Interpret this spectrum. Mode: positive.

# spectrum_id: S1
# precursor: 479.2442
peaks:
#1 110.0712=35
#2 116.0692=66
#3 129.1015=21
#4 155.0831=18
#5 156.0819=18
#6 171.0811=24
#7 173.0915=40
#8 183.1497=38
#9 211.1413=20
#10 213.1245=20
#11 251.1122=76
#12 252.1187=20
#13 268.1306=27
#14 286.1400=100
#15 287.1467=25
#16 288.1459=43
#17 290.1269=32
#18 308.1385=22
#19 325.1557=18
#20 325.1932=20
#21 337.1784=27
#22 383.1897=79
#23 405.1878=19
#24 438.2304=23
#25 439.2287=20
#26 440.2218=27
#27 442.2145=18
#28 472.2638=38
Fragments with one fitting formula: 116.0692 C5H10NO2+. No formula scored well. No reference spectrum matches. RT 181 s.

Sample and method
Organism listed for the study: Homo sapiens
MS platform: maXis
Preparation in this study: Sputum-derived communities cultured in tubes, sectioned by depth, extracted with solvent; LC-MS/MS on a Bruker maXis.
Material: sputum culture section
Title: 3D WinCF Tubes
